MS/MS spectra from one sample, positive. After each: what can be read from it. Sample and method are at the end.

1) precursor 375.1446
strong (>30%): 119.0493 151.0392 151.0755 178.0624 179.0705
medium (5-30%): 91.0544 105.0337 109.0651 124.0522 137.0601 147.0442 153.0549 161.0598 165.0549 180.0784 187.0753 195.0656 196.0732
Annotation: C20H23O7+; most likely C20H22O7 as [M+H]+. No structure assigned. Retention time: 173 s.
Peaks: 91.0544: C7H7+; 105.0337: C7H5O+; 109.0651: C7H9O+; 119.0493: C8H7O+; 137.0601: C8H9O2+; 147.0442: C9H7O2+; 151.0392: C8H7O3+; 151.0755: C9H11O2+; 153.0549: C8H9O3+; 161.0598: C10H9O2+; 165.0549: C9H9O3+; 178.0624: C10H10O3+•; 179.0705: C10H11O3+; 187.0753: C12H11O2+; 195.0656: C10H11O4+; 196.0732: C10H12O4+•

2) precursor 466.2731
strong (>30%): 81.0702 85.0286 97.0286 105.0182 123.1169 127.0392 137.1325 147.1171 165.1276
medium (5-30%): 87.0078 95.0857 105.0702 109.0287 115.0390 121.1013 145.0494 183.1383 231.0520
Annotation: By mass alone: 165.1276 C11H17O+, 147.1171 C11H15+, 137.1325 C10H17+, 127.0392 C6H7O3+, 123.1169 C9H15+, 121.1013 C9H13+, 115.0390 C5H7O3+, 109.0287 C6H5O2+, 105.0702 C8H9+, 105.0182 C3H5O4+, 97.0286 C5H5O2+, 95.0857 C7H11+, 87.0078 C3H3O3+, 85.0286 C4H5O2+, 81.0702 C6H9+. Formula candidates: C24H40N3O4S+ (100% of fragment height); C25H41NO5P+ (100% of fragment height). Retention time: 178 s.

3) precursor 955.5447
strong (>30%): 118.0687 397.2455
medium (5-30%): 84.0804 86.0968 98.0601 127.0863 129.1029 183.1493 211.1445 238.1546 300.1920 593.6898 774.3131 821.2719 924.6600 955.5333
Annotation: By mass alone: 129.1029 C6H13N2O+, 86.0968 C5H12N+, 84.0804 C5H10N+. Retention time: 179 s.

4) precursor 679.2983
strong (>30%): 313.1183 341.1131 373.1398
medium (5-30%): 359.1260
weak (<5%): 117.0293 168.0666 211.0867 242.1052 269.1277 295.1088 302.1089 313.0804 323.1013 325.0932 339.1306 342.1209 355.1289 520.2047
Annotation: C35H43N4O10+; most likely C35H42N4O10 as [M+H]+. No structure assigned. Retention time: 183 s.
Peaks: 313.1183: C17H17N2O4+; 341.1131: C18H17N2O5+; 373.1398: C19H21N2O6+

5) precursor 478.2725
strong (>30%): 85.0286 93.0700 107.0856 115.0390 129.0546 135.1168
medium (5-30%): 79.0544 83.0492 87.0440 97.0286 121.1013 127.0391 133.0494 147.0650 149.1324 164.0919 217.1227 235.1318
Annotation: By mass alone: 149.1324 C11H17+, 135.1168 C10H15+, 121.1013 C9H13+, 115.0390 C5H7O3+, 107.0856 C8H11+, 97.0286 C5H5O2+, 93.0700 C7H9+, 87.0440 C4H7O2+, 85.0286 C4H5O2+, 79.0544 C6H7+. Formula candidates: C26H41NO5P+ (100% of fragment height). Retention time: 189 s.

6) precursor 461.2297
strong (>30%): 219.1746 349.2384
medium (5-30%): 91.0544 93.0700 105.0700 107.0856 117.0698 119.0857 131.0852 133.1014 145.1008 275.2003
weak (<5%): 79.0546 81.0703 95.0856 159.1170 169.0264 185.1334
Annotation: Formula candidates: C22H38O8P+ (100% of fragment height); C27H34NaO5+ (100% of fragment height). Top candidate: [M+H]+ of C22H37O8P. Under C22H38O8P+: peaks explained: 349.2384 C21H33O4+, 275.2003 C18H27O2+, 219.1746 C15H23O+, 159.1170 C12H15+, 145.1008 C11H13+, 133.1014 C10H13+, 131.0852 C10H11+, 119.0857 C9H11+, 117.0698 C9H9+, 107.0856 C8H11+, 105.0700 C8H9+, 95.0856 C7H11+, 93.0700 C7H9+, 91.0544 C7H7+. Retention time: 254 s.

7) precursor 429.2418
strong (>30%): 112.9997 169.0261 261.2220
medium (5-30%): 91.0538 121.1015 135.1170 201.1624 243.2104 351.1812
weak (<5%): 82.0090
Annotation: By mass alone: 135.1170 C10H15+, 121.1015 C9H13+, 91.0538 C7H7+. Formula candidates: C22H38O6P+ (90% of fragment height). Retention time: 265 s.

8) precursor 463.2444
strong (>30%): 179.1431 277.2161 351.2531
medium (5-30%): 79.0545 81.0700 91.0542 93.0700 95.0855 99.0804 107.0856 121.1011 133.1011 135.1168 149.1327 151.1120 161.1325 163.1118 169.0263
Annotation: By mass alone: 161.1325 C12H17+, 151.1120 C10H15O+, 149.1327 C11H17+, 135.1168 C10H15+, 133.1011 C10H13+, 121.1011 C9H13+, 107.0856 C8H11+, 95.0855 C7H11+, 93.0700 C7H9+, 91.0542 C7H7+, 81.0700 C6H9+, 79.0545 C6H7+. Formula candidates: C22H40O8P+ (100% of fragment height); C24H35N2O7+ (97% of fragment height). Retention time: 270 s.

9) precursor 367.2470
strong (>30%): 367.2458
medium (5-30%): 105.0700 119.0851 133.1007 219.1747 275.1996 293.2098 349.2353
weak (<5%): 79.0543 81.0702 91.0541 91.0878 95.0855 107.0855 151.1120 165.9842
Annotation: Best ion formula, uncertain: C21H35O5+. This scan alone may not settle the call. Retention time: 293 s.
Peaks: 79.0543: C6H7+; 81.0702: C6H9+; 91.0541: C7H7+; 95.0855: C7H11+; 105.0700: C8H9+; 107.0855: C8H11+; 119.0851: C9H11+; 133.1007: C10H13+; 151.1120: C10H15O+; 219.1747: C15H23O+; 275.1996: C18H27O2+; 293.2098: C18H29O3+; 349.2353: C21H33O4+; 367.2458: C21H35O5+ (precursor)

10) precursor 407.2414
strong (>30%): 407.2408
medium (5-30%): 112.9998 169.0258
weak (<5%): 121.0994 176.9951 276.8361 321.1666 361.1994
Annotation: Losses from the precursor: C2H6O to 361.1994. Formula candidates: C21H36NaO6+ (91% of fragment height). Retention time: 294 s.

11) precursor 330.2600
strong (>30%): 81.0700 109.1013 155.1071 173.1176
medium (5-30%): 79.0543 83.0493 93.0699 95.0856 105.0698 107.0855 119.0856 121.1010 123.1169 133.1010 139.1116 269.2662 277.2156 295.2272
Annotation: By mass alone: 123.1169 C9H15+, 121.1010 C9H13+, 119.0856 C9H11+, 109.1013 C8H13+, 107.0855 C8H11+, 105.0698 C8H9+, 95.0856 C7H11+, 93.0699 C7H9+, 81.0700 C6H9+, 79.0543 C6H7+. Retention time: 296 s.

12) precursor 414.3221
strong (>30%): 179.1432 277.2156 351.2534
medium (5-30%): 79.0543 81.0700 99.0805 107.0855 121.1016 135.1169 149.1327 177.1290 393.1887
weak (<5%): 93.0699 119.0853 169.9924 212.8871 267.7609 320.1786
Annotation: C23H44NO5+; most likely C23H40O5 as [M+NH4]+. No structure assigned. Retention time: 304 s.
Peaks: 79.0543: C6H7+; 81.0700: C6H9+; 93.0699: C7H9+; 99.0805: C6H11O+; 107.0855: C8H11+; 119.0853: C9H11+; 121.1016: C9H13+; 135.1169: C10H15+; 149.1327: C11H17+; 179.1432: C12H19O+; 351.2534: C21H35O4+

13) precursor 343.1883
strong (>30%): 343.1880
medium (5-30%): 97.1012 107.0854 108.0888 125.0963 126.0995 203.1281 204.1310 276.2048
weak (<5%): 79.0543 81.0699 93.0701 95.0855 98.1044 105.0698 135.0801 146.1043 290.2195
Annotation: Best ion formula, uncertain: C19H28NaO4+. Retention time: 305 s.
Peaks: 79.0543: C6H7+; 81.0699: C6H9+; 93.0701: C7H9+; 95.0855: C7H11+; 97.1012: C7H13+; 105.0698: C8H9+; 107.0854: C8H11+; 125.0963: C8H13O+; 135.0801: C9H11O+; 203.1281: C10H19O4+; 343.1880: C19H28NaO4+ (precursor)

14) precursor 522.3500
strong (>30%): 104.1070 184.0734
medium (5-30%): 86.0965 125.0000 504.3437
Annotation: By mass alone: 104.1070 C5H14NO+, 86.0965 C5H12N+. Retention time: 310 s.

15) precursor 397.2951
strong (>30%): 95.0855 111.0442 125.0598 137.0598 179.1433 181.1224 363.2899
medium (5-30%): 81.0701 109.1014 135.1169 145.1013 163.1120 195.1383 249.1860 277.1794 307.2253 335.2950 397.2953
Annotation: Formula candidates: C23H41O5+ (91% of fragment height). Top candidate: [M+H]+ of C23H40O5. Under C23H41O5+: fragments: 335.2950 C22H39O2+, 307.2253 C19H31O3+, 249.1860 C16H25O2+, 195.1383 C12H19O2+, 181.1224 C11H17O2+, 179.1433 C12H19O+, 163.1120 C11H15O+, 145.1013 C11H13+, 137.0598 C8H9O2+, 135.1169 C10H15+, 125.0598 C7H9O2+, 111.0442 C6H7O2+, 109.1014 C8H13+, 95.0855 C7H11+, 81.0701 C6H9+. Retention time: 335 s.

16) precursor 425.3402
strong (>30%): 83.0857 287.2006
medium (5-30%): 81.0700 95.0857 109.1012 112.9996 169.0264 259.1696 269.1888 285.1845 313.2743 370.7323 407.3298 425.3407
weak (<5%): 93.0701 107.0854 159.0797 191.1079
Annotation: Best ion formula, uncertain: C29H45O2+. This scan alone may not settle the call. Retention time: 342 s.
Peaks: 81.0700: C6H9+; 83.0857: C6H11+; 93.0701: C7H9+; 95.0857: C7H11+; 107.0854: C8H11+; 109.1012: C8H13+; 159.0797: C11H11O+; 259.1696: C17H23O2+; 269.1888: C19H25O+; 285.1845: C19H25O2+; 287.2006: C19H27O2+; 407.3298: C29H43O+; 425.3407: C29H45O2+ (precursor)
Candidates for C29H44O2 [M+H]+, with the chance of each: stigmasta-4,22-diene-3,6-dione, CCC(C=CC(C)C1CCC2C3CC(=O)C4=CC(=O)CCC4(C)C3CCC12C)C(C)C (31%); CCC(C=CC(C)C1CCC2C3CC=C4CC(=O)CCC4(C)C3C(=O)CC12C)C(C)C (4%); something else (65%)

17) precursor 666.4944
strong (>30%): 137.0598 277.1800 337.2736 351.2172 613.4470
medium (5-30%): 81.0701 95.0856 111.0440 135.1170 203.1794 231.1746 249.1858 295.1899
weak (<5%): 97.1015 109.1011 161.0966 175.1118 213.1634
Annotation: C38H68NO8+; most likely C38H64O8 as [M+NH4]+. No structure assigned. Retention time: 351 s.
Peaks: 81.0701: C6H9+; 95.0856: C7H11+; 109.1011: C8H13+; 111.0440: C6H7O2+; 135.1170: C10H15+; 137.0598: C8H9O2+; 161.0966: C11H13O+; 175.1118: C12H15O+; 203.1794: C15H23+; 231.1746: C16H23O+; 249.1858: C16H25O2+; 277.1800: C17H25O3+; 295.1899: C17H27O4+; 337.2736: C21H37O3+; 351.2172: C20H31O5+; 613.4470: C38H61O6+

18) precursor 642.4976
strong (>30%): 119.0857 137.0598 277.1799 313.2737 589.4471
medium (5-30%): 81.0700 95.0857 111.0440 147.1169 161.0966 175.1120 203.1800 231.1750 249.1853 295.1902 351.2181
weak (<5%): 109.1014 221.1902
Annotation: By mass alone: 147.1169 C11H15+, 119.0857 C9H11+, 95.0857 C7H11+, 81.0700 C6H9+. Formula candidates: C36H68NO8+ (100% of fragment height). Retention time: 359 s.

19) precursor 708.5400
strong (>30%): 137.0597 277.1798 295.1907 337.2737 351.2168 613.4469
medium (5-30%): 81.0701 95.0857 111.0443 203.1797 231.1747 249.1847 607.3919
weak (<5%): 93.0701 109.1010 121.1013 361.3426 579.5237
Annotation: Formula candidates: C41H74NO8+ (92% of fragment height). Top candidate: [M+H]+ of C41H73NO8. Under C41H74NO8+: fragments: 613.4469 C38H61O6+, 351.2168 C20H31O5+, 337.2737 C21H37O3+, 295.1907 C17H27O4+, 277.1798 C17H25O3+, 249.1847 C16H25O2+, 231.1747 C16H23O+, 203.1797 C15H23+, 137.0597 C8H9O2+, 111.0443 C6H7O2+, 109.1010 C8H13+, 95.0857 C7H11+, 93.0701 C7H9+, 81.0701 C6H9+. Retention time: 361 s.

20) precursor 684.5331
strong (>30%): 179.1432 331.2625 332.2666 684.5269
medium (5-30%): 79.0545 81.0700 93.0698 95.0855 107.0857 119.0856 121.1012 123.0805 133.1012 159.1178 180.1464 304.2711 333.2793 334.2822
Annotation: By mass alone: 159.1178 C12H15+, 133.1012 C10H13+, 121.1012 C9H13+, 119.0856 C9H11+, 107.0857 C8H11+, 95.0855 C7H11+, 93.0698 C7H9+, 81.0700 C6H9+, 79.0545 C6H7+. Retention time: 377 s.

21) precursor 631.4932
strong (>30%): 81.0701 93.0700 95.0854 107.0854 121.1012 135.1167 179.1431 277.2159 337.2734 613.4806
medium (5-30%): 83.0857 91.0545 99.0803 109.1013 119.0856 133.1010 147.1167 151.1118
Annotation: C39H67O6+; most likely C39H66O6 as [M+H]+. No structure assigned. Retention time: 379 s.
Peaks: 81.0701: C6H9+; 83.0857: C6H11+; 91.0545: C7H7+; 93.0700: C7H9+; 95.0854: C7H11+; 99.0803: C6H11O+; 107.0854: C8H11+; 109.1013: C8H13+; 119.0856: C9H11+; 121.1012: C9H13+; 133.1010: C10H13+; 135.1167: C10H15+; 147.1167: C11H15+; 151.1118: C10H15O+; 179.1431: C12H19O+; 277.2159: C18H29O2+; 337.2734: C21H37O3+; 613.4806: C39H65O5+

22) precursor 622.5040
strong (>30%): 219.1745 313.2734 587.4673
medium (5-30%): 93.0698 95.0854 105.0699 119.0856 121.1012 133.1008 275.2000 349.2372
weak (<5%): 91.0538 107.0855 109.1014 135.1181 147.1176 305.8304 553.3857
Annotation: Best ion formula, uncertain: C37H68NO6+. Retention time: 387 s.
Peaks: 91.0538: C7H7+; 93.0698: C7H9+; 95.0854: C7H11+; 105.0699: C8H9+; 107.0855: C8H11+; 109.1014: C8H13+; 119.0856: C9H11+; 121.1012: C9H13+; 133.1008: C10H13+; 147.1176: C11H15+; 219.1745: C15H23O+; 275.2000: C18H27O2+; 313.2734: C19H37O3+; 349.2372: C21H33O4+; 587.4673: C37H63O5+

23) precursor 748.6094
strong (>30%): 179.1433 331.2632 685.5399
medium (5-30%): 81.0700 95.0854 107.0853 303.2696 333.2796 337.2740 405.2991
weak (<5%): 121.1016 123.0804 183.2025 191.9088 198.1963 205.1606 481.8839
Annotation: C45H82NO7+; most likely C45H78O7 as [M+NH4]+. No structure assigned. Retention time: 392 s.
Peaks: 81.0700: C6H9+; 95.0854: C7H11+; 107.0853: C8H11+; 121.1016: C9H13+; 123.0804: C8H11O+; 179.1433: C12H19O+; 303.2696: C21H35O+; 331.2632: C22H35O2+; 333.2796: C22H37O2+; 337.2740: C21H37O3+; 405.2991: C25H41O4+; 685.5399: C43H73O6+

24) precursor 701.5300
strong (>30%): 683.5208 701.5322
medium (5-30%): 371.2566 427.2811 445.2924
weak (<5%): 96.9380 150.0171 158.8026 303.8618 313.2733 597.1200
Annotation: Best ion formula, uncertain: C41H74NaO7+. Retention time: 416 s.
Peaks: 313.2733: C19H37O3+; 427.2811: C25H40NaO4+; 445.2924: C25H42NaO5+; 683.5208: C41H72NaO6+; 701.5322: C41H74NaO7+ (precursor)

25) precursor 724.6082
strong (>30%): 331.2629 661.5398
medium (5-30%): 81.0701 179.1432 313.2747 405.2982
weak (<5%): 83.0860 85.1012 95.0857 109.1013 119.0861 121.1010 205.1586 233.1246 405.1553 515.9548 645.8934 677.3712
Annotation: Formula candidates: C43H82NO7+ (84% of fragment height). Top candidate: [M+H]+ of C43H81NO7. Under C43H82NO7+: assigned ions: 661.5398 C41H73O6+, 331.2629 C22H35O2+, 313.2747 C19H37O3+, 179.1432 C12H19O+, 95.0857 C7H11+, 81.0701 C6H9+. Retention time: 417 s.

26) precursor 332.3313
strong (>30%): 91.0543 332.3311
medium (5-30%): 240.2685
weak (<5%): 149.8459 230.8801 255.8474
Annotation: Tentatively Benzyl-dimethyl-tetradecylammonium, CCCCCCCCCCCCCC[N+](C)(C)Cc1ccccc1 or a related isomer (C23H42N, [M]+). Retention time: 460 s.
Peaks: 91.0543: C7H7+; 240.2685: C16H34N+; 332.3311: C23H42N+ (precursor)
Candidates, with the chance of each: Benzyl-dimethyl-tetradecylammonium, CCCCCCCCCCCCCC[N+](C)(C)Cc1ccccc1 as [M]+ (63%); Piptamine(antibiotic), CCCCCCCCCCCCCCCN(C)Cc1ccccc1 as [M+H]+ (5%); N-benzylhexadecan-1-amine, CCCCCCCCCCCCCCCCNCc1ccccc1 as [M+H]+ (4%); something else (28%)

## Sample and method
Source: Cucumis melo
Acquired on: q-exactive
Treatment: untreated seeds (control)
Material: stem
Time: 45 days plant
Data set: Bacterized plants 2 - control and 3610
